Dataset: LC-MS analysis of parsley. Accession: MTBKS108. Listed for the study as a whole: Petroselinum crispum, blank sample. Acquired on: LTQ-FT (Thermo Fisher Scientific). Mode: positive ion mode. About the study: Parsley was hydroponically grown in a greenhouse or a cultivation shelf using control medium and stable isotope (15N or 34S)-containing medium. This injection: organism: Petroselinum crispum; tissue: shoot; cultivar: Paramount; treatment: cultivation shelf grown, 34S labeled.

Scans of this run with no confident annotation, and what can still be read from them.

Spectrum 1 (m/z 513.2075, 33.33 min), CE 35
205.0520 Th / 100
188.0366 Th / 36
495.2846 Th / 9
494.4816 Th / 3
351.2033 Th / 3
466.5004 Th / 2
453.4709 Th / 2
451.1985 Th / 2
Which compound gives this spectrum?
Formula candidates: C23H33N2O11+ (49% of fragment height).

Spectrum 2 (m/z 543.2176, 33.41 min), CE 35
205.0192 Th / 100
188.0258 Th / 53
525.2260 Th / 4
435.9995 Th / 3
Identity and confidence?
Formula candidates: C24H35N2O12+ (61% of fragment height).

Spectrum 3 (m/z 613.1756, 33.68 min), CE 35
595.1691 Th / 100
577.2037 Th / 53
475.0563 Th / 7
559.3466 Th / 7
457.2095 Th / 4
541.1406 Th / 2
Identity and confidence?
Best ion formula, uncertain: C27H33O16+. Another ion of the same compound would help confirm this.

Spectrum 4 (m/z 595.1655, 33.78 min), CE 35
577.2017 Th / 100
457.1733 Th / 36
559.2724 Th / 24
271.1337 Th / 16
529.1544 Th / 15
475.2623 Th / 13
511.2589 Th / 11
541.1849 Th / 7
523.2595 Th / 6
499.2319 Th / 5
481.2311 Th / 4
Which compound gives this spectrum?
Best ion formula, uncertain: C27H31O15+. A better scan would help confirm this. Much of the strong signal is not assigned to this ion.

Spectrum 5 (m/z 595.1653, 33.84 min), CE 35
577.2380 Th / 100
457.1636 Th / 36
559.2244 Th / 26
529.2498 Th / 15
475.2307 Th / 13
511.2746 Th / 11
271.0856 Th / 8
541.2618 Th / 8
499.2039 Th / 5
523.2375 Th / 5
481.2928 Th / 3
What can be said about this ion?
Best ion formula, uncertain: C27H31O15+. A better scan would help confirm this. Much of the strong signal is not assigned to this ion.

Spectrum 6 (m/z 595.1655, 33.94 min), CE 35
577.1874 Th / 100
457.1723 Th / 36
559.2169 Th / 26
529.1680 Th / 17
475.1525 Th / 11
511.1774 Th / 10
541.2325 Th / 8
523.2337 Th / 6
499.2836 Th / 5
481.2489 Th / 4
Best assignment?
Best ion formula, uncertain: C27H31O15+. A better scan would help confirm this. Much of the strong signal is not assigned to this ion.

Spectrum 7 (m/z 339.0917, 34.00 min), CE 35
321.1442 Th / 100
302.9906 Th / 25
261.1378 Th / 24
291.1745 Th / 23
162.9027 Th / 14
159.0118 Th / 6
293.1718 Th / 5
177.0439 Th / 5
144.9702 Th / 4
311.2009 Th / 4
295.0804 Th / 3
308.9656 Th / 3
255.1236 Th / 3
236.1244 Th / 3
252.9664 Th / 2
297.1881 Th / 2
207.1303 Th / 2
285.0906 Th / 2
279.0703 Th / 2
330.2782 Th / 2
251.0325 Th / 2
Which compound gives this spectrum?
Best ion formula, uncertain: C12H19O11+. Much of the strong signal is not assigned to this ion.

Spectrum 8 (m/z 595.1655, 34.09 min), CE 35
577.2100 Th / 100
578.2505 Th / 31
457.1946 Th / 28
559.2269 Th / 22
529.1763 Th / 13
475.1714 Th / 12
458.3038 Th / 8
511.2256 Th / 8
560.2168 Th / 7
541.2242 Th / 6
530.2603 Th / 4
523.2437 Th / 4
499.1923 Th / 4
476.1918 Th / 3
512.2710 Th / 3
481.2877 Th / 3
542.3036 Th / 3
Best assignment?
Best ion formula, uncertain: C27H31O15+. A better scan would help confirm this. Much of the strong signal is not assigned to this ion.

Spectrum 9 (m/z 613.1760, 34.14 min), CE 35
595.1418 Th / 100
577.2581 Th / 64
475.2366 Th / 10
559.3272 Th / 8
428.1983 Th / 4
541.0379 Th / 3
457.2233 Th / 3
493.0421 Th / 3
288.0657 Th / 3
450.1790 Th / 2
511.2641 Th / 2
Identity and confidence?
Best ion formula, uncertain: C27H33O16+. Another ion of the same compound would help confirm this. Much of the strong signal is not assigned to this ion.

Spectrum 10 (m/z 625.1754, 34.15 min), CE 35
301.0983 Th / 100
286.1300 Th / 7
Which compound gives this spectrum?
Best ion formula, uncertain: C28H33O16+. A better scan would help confirm this.

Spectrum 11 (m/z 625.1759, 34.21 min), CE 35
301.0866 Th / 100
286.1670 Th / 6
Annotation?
Best ion formula, uncertain: C28H33O16+.
Assigned peaks: 301.0866: C20H13O3+

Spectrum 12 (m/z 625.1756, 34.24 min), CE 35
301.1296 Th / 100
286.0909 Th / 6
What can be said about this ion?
Best ion formula, uncertain: C28H33O16+.
Assigned peaks: 301.1296: C14H21O7+

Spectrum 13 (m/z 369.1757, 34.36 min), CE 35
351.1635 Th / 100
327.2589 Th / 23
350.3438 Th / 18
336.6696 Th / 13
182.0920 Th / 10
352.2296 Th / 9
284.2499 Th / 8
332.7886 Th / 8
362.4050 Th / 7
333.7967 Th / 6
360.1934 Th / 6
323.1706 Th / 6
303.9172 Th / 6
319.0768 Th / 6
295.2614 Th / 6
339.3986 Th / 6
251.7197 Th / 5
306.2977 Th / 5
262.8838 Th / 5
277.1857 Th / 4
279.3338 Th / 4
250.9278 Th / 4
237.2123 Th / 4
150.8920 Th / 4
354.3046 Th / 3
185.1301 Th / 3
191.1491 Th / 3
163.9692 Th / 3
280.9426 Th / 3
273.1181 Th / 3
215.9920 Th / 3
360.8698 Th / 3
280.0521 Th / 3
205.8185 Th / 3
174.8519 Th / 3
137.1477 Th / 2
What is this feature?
Formula candidates: C15H29O10+ (20% of fragment height). The first would be C15H28O10 as [M+H]+. Under C15H29O10+: assigned ions: 351.1635 C15H27O9+, 323.1706 C14H27O8+.

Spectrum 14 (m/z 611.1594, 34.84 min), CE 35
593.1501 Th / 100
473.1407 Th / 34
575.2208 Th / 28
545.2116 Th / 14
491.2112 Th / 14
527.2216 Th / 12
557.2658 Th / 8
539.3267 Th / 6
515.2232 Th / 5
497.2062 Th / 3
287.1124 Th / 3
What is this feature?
Best ion formula, uncertain: C27H31O16+. A better scan would help confirm this.

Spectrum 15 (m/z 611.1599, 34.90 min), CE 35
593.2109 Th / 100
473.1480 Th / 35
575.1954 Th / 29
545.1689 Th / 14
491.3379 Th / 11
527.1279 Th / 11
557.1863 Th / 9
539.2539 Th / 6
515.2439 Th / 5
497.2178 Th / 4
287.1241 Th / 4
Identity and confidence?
Best ion formula, uncertain: C27H31O16+. Much of the strong signal is not assigned to this ion.

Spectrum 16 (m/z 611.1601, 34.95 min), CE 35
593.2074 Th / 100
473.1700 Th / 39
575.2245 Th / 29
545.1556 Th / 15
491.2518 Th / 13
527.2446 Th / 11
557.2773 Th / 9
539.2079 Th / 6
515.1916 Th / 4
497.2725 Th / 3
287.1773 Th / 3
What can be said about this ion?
Best ion formula, uncertain: C27H31O16+. A better scan would help confirm this. Much of the strong signal is not assigned to this ion.
